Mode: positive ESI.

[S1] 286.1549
strong (>30%): 70.0654 [C4H8N+] 245.1285 [C14H17N2O2+]
medium (5-30%): 120.0810 [C8H10N+] 154.0738 217.1336 [C13H17N2O+] 246.1320
What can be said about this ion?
Ion formula probably C16H20N3O2+. (p = 0.79). Elutes at 241 s.

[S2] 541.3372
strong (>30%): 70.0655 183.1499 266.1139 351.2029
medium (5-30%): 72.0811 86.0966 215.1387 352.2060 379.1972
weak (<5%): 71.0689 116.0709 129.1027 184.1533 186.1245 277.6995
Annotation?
Low-mass fragments fit 86.0966 C5H12N+, 72.0811 C4H10N+, 70.0655 C4H8N+. Possible markers: 70.0655 (proline immonium). Elutes at 248 s.

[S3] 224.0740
strong (>30%): 120.0811 [C8H10N+] 135.0267 [C8H7S+] 224.0741 [C11H14NO2S+ precursor]
medium (5-30%): 136.0301 141.9589 159.9691 178.0689 [C10H12NS+] 207.0478 [C11H11O2S+]
weak (<5%): 58.9954 76.0218 86.9900 113.9639 [C3NO2S+] 161.0421 182.9855
What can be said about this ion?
Tentatively 2-benzyl-1,3-thiazolidine-4-carboxylic acid, O=C(O)C1CSC(Cc2ccccc2)N1 (C11H13NO2S, [M+H]+). Class: Carboxylic acids and derivatives. (p = 0.67). Elutes at 217 s.
Ranked candidates for C11H13NO2S [M+H]+: 2-benzyl-1,3-thiazolidine-4-carboxylic acid, O=C(O)C1CSC(Cc2ccccc2)N1 (0.67); 2-(4-methylphenyl)-1,3-thiazolidine-4-carboxylic acid, Cc1ccc(C2NC(C(=O)O)CS2)cc1 (0.04); other (0.29)

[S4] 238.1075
strong (>30%): 120.0811 [C8H10N+] 192.1023 [C11H14NO2+]
medium (5-30%): 72.0811 [C4H10N+] 121.0844 166.0862 [C9H12NO2+] 193.1056 197.1291
Annotation?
Tentatively N-lactoyl-phenylalanine, CC(O)C(=O)NC(Cc1ccccc1)C(=O)O (C12H15NO4, [M+H]+). (p = 0.59). Elutes at 255 s.
Ranked candidates for C12H15NO4 [M+H]+: N-lactoyl-phenylalanine, CC(O)C(=O)NC(Cc1ccccc1)C(=O)O (0.59); 3-hydroxypropionyl phenylalanine, O=C(CCO)NC(Cc1ccccc1)C(=O)O (0.07); other (0.34)

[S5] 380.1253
strong (>30%): 380.1252 [C15H23N3NaO5S+ precursor]
medium (5-30%): 70.0654 [C4H8N+] 72.0810 [C4H10N+] 86.0965 [C5H12N+] 138.0530 [C5H9NNaO2+] 283.0727 [C10H16N2NaO4S+]
weak (<5%): 65.9604 84.0446 [C4H6NO+] 84.0809 [C5H10N+] 110.0714 [C5H8N3+] 116.0708 [C5H10NO2+] 120.0812 [C8H10N+] 129.1027 [C6H13N2O+] 265.0622 [C10H14N2NaO3S+] 284.0761 293.9251 302.7944 317.0253 373.7728 377.4595
Identity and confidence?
Ion formula probably C15H23N3NaO5S+. Another ion of the same compound would help confirm this. (p = 0.67). Elutes at 213 s.

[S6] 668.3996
strong (>30%): 70.0654 [C4H8N+] 86.0966 [C5H12N+] 183.1496 [C10H19N2O+]
medium (5-30%): 98.0601 [C5H8NO+] 126.0553 [C6H8NO2+] 147.0767 [C5H11N2O3+] 195.1139 [C10H15N2O2+] 211.1445 [C11H19N2O2+] 248.1241 [C9H18N3O5+]
weak (<5%): 71.0688 230.1135 555.3151
Identity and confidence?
Tentatively CCC(C)C(N)C(=O)N1CCCC1C(=O)N1CCCC1C(=O)NC(CC(C)C)C(=O)NC(C(=O)NC(CCC(N)=O)C(=O)O)C(C)O or a related isomer (C31H53N7O9, [M+H]+). Class: Polypeptides. (p = 0.52). Elutes at 218 s.
Ranked candidates for C31H53N7O9 [M+H]+: CCC(C)C(N)C(=O)N1CCCC1C(=O)N1CCCC1C(=O)NC(CC(C)C)C(=O)NC(C(=O)NC(CCC(N)=O)C(=O)O)C(C)O (0.20); other (0.80)

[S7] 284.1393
strong (>30%): 120.0810 [C8H10N+] 245.1285 [C14H17N2O2+]
medium (5-30%): 70.0654 [C4H8N+] 98.0601 [C5H8NO+] 130.0655 [C9H8N+]
weak (<5%): 217.1337
Identity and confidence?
[M+H]+ of C16H17N3O2; probably cyclo(L-Trp-L-Pro), O=C1NC(Cc2c[nH]c3ccccc23)C(=O)N2CCCC12 or a near isomer. Class: Carboxylic acids and derivatives. (p = 0.77). Elutes at 253 s.
Ranked candidates for C16H17N3O2 [M+H]+: cyclo(L-Trp-L-Pro), O=C1NC(Cc2c[nH]c3ccccc23)C(=O)N2CCCC12 (0.77); CC=C1C(=O)NC(Cc2c[nH]c3ccccc23)C(=O)N1C (0.04); other (0.19)

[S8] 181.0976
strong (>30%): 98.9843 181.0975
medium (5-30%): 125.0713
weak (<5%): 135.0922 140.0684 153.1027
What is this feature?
Ion formula probably C9H13N2O2+. The call may need more than this one scan. Elutes at 196 s.

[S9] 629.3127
strong (>30%): 70.0654 [C4H8N+] 155.0818 [C7H11N2O2+] 415.2193
medium (5-30%): 86.0965 [C5H12N+] 127.0869 [C6H11N2O+] 187.0719 [C7H11N2O4+] 197.1289 [C10H17N2O2+] 229.1548 [C11H21N2O3+] 243.1337 [C11H19N2O4+] 284.1242 [C12H18N3O5+] 416.2214
weak (<5%): 72.0810 [C4H10N+] 101.0710 187.1081 227.1032 [C10H15N2O4+] 285.1280 302.1346 540.2732 552.2437
Identity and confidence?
Ion C27H45N6O11+, likely [M+H]+ of C27H44N6O11; structure open. (p = 0.75). Elutes at 225 s.

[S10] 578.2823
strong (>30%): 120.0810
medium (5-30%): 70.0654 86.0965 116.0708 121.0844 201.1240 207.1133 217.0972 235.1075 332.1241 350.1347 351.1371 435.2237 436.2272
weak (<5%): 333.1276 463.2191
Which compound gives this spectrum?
Low-mass fragments fit 120.0810 C8H10N+, 116.0708 C5H10NO2+, 86.0965 C5H12N+, 70.0654 C4H8N+. Possible markers: 120.0810 (phenylalanine immonium), 86.0965 (leucine or isoleucine immonium). Elutes at 237 s.

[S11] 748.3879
strong (>30%): 70.0654 [C4H8N+] 72.0811 [C4H10N+] 136.0762 [C8H10NO+] 169.1338 [C9H17N2O+] 197.1293 [C10H17N2O2+] 328.2229 [C16H30N3O4+]
medium (5-30%): 86.0965 [C5H12N+] 181.0975 [C9H13N2O2+] 231.1706 [C11H23N2O3+] 292.1292 [C14H18N3O4+] 324.2235 [C12H30N5O5+] 353.1441 [C14H25O10+]
weak (<5%): 85.0635 182.1292 [C9H16N3O+] 283.0074 302.0359 708.6416
What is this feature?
Tentatively CC(C)CC(NC(=O)C(NC(=O)C1CCCN1C(=O)C(CCC(=O)O)NC(=O)C(CCC(N)=O)NC(=O)C(N)Cc1ccc(O)cc1)C(C)C)C(=O)O or a related isomer (C35H53N7O11, [M+H]+). (p = 0.53). Elutes at 245 s.
Ranked candidates for C35H53N7O11 [M+H]+: CC(C)CC(NC(=O)C(NC(=O)C1CCCN1C(=O)C(CCC(=O)O)NC(=O)C(CCC(N)=O)NC(=O)C(N)Cc1ccc(O)cc1)C(C)C)C(=O)O (0.53); other (0.47)

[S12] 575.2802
strong (>30%): 70.0654 [C4H8N+] 110.0715 [C5H8N3+] 116.0709 [C5H10NO2+] 183.1497 [C10H19N2O+] 211.1444 [C11H19N2O2+] 223.1555 251.1503
medium (5-30%): 72.0811 [C4H10N+] 86.0966 [C5H12N+] 138.0664 [C6H8N3O+] 178.1340 [C10H16N3+] 206.1293 [C11H16N3O+] 229.1546 [C11H21N2O3+] 326.2072
weak (<5%): 71.0688 147.0338 224.1601 249.8939 315.2122 327.8213 461.2869 575.2812 [C25H40N6NaO8+ precursor]
What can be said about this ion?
Ion C25H40N6NaO8+, likely [M+Na]+ of C25H40N6O8; structure open. Another ion of the same compound would help confirm this. (p = 0.86). Elutes at 229 s.

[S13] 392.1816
strong (>30%): 70.0654 [C4H8N+] 245.1134 [C10H17N2O5+]
medium (5-30%): 86.0966 [C5H12N+] 116.0709 [C5H10NO2+] 120.0811 [C8H10N+] 217.1337 [C13H17N2O+] 246.1166 392.1816 [C19H26N3O6+ precursor]
weak (<5%): 71.0688 148.0606 [C5H10NO4+] 279.1343 [C14H19N2O4+]
What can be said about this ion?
Ion C19H26N3O6+, likely [M+H]+ of C19H25N3O6; structure open. (p = 0.77). Elutes at 200 s.
Ranked candidates for C19H25N3O6 [M+H]+: Pro-Phe-Glu, O=C(O)CCC(NC(=O)C(Cc1ccccc1)NC(=O)C1CCCN1)C(=O)O (0.09); Pro-Glu-Phe, O=C(O)CCC(NC(=O)C1CCCN1)C(=O)NC(Cc1ccccc1)C(=O)O (0.09); COC(=O)C(CC(=O)O)NC(=O)C1CCCN1C(=O)C(N)Cc1ccccc1 (in silico) (0.03); other (0.79)

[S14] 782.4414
strong (>30%): 70.0654 [C4H8N+] 86.0965 [C5H12N+] 126.0553 [C6H8NO2+] 147.0768 [C5H11N2O3+] 183.1496 [C10H19N2O+] 200.1400 [C9H18N3O2+] 248.1241 [C9H18N3O5+] 308.1974 [C16H26N3O3+] 555.3144 [C25H43N6O8+]
medium (5-30%): 98.0602 [C5H8NO+] 130.0503 [C5H8NO3+] 155.1182 [C8H15N2O+] 167.1181 [C9H15N2O+] 170.0449 [C7H8NO4+] 183.1133 [C9H15N2O2+] 195.1137 [C10H15N2O2+] 211.1443 [C11H19N2O2+] 228.1344 [C10H18N3O3+] 325.1873 391.2340 409.2435 556.3179
What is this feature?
Tentatively CCC(C)C(NC(=O)C(N)CC(N)=O)C(=O)N1CCCC1C(=O)N1CCCC1C(=O)NC(CC(C)C)C(=O)NC(C(=O)NC(CCC(N)=O)C(=O)O)C(C)O or a related isomer (C35H59N9O11, [M+H]+). (p = 0.51). Elutes at 222 s.
Ranked candidates for C35H59N9O11 [M+H]+: CCC(C)C(NC(=O)C(N)CC(N)=O)C(=O)N1CCCC1C(=O)N1CCCC1C(=O)NC(CC(C)C)C(=O)NC(C(=O)NC(CCC(N)=O)C(=O)O)C(C)O (0.10); other (0.90)

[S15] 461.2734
strong (>30%): 364.2207 [C17H31N3NaO4+] 461.2737 [C22H38N4NaO5+ precursor]
medium (5-30%): 70.0654 [C4H8N+] 138.0530 [C5H9NNaO2+] 154.0840 [C6H13NNaO2+] 251.1367 [C11H20N2NaO3+] 318.2152 [C16H29N3NaO2+] 365.2235
weak (<5%): 72.0810 [C4H10N+] 86.0966 [C5H12N+] 110.0714 116.0710 [C5H10NO2+] 137.0381 233.1261 [C11H18N2NaO2+] 245.1282 252.1406 263.1384 346.2090 415.8597
What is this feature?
Ion C22H38N4NaO5+, likely [M+Na]+ of C22H38N4O5; structure open. (p = 0.83). Elutes at 253 s.

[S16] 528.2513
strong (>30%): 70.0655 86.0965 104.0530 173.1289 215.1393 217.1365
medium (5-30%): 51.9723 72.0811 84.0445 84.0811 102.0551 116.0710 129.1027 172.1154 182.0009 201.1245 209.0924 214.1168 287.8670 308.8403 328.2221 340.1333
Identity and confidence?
Low-mass fragments fit 173.1289 C8H17N2O2+, 129.1027 C6H13N2O+, 116.0710 C5H10NO2+, 102.0551 C4H8NO2+, 86.0965 C5H12N+, 84.0811 C5H10N+, 84.0445 C4H6NO+, 72.0811 C4H10N+, 70.0655 C4H8N+. Possible markers: 86.0965 (leucine or isoleucine immonium), 70.0655 (proline immonium). Elutes at 248 s.

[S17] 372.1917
strong (>30%): 70.0655 [C4H8N+] 128.0711 [C6H10NO2+] 132.0812 [C9H10N+] 201.1393 [C13H17N2+] 257.1284 [C15H17N2O2+]
medium (5-30%): 84.0809 [C5H10N+] 86.0966 [C5H12N+] 116.0710 [C5H10NO2+] 120.0810 [C8H10N+] 229.1332 [C14H17N2O+] 258.1318 275.1393 [C15H19N2O3+] 372.1916 [C20H26N3O4+ precursor]
weak (<5%): 71.0688 72.0811 [C4H10N+] 130.0653 133.0846 183.1494 [C10H19N2O+] 202.1423
Which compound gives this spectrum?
Ion C20H26N3O4+, likely [M+H]+ of C20H25N3O4; structure open. Class: Carboxylic acids and derivatives. (p = 0.84). Elutes at 243 s.
Ranked candidates for C20H25N3O4 [M+H]+: O=C(O)C1CCCN1C(=O)C(Cc1ccccc1)N1CN2CCCC2C1=O (in silico) (0.10); other (0.90)

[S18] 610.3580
strong (>30%): 70.0654 [C4H8N+] 86.0965 [C5H12N+]
medium (5-30%): 72.0811 [C4H10N+] 87.0551 [C3H7N2O+] 102.0551 [C4H8NO2+] 183.1498 [C10H19N2O+] 189.1243 [C8H17N2O3+] 197.8133 211.1444 [C11H19N2O2+] 212.1034 [C9H14N3O3+] 286.1769 395.9852 407.8112 429.2599 490.3219 561.4367
weak (<5%): 78.9672 84.0808 [C5H10N+] 127.0866 [C6H11N2O+]
What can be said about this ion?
Tentatively CCC(C)C(N)C(=O)N1CCCC1C(=O)NC(CC(N)=O)C(=O)N1CCCC1C(=O)NC(C(=O)NCC(=O)O)C(C)CC or a related isomer (C28H47N7O8, [M+H]+). (p = 0.51). Elutes at 226 s.
Ranked candidates for C28H47N7O8 [M+H]+: CCC(C)C(N)C(=O)N1CCCC1C(=O)NC(CC(N)=O)C(=O)N1CCCC1C(=O)NC(C(=O)NCC(=O)O)C(C)CC (0.10); other (0.90)

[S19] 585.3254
strong (>30%): 70.0655 [C4H8N+] 101.0711 [C4H9N2O+] 226.1187 [C10H16N3O3+]
medium (5-30%): 72.0811 [C4H10N+] 84.0445 [C4H6NO+] 86.0965 [C5H12N+] 102.0551 [C4H8NO2+] 115.0869 [C5H11N2O+] 148.0608 [C5H10NO4+] 169.1337 [C9H17N2O+] 196.1451 [C10H18N3O+] 197.1292 [C10H17N2O2+] 198.1244 [C9H16N3O2+] 214.1554 [C10H20N3O2+] 227.1223 307.1767 325.1872 339.2032 371.1925 [C16H27N4O6+] 486.2558 [C21H36N5O8+] 585.3243 [C26H45N6O9+ precursor]
weak (<5%): 71.0688
Identity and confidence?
Tentatively CC(C)CC(NC(=O)C(CCC(N)=O)NC(=O)C1CCCN1C(=O)C(N)C(C)C)C(=O)NC(CCC(=O)O)C(=O)O or a related isomer (C26H44N6O9, [M+H]+). Class: Polypeptides. (p = 0.52). Elutes at 199 s.
Ranked candidates for C26H44N6O9 [M+H]+: CC(C)CC(NC(=O)C(CCC(N)=O)NC(=O)C1CCCN1C(=O)C(N)C(C)C)C(=O)NC(CCC(=O)O)C(=O)O (0.36); other (0.64)

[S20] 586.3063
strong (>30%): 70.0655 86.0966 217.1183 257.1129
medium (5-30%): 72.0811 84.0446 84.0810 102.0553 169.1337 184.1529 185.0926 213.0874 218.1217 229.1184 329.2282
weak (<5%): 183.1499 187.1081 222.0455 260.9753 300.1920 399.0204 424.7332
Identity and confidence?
Low-mass fragments fit 102.0553 C4H8NO2+, 86.0966 C5H12N+, 84.0810 C5H10N+, 84.0446 C4H6NO+, 72.0811 C4H10N+, 70.0655 C4H8N+. Possible markers: 86.0966 (leucine or isoleucine immonium), 70.0655 (proline immonium). Elutes at 218 s.

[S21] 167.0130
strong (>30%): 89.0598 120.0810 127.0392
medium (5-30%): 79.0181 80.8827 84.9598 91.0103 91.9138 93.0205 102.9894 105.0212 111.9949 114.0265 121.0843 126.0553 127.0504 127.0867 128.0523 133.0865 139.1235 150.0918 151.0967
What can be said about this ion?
No annotation. Elutes at 220 s.

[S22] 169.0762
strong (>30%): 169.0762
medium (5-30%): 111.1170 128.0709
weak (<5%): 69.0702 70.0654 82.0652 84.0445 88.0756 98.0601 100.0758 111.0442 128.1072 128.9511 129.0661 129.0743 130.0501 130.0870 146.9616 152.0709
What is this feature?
Low-mass fragments fit 69.0702 C5H9+. Elutes at 207 s.

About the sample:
Organism: Staphylococcus aureus
Instrument: Q Exactive
Preparation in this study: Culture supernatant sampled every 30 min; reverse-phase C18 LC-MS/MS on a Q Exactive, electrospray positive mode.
This injection: strain: USA300; medium: RPMI + 10% LB; material: culture supernatant; method: C18 reverse phase, positive ESI, Q Exactive; time: 190 min
Study: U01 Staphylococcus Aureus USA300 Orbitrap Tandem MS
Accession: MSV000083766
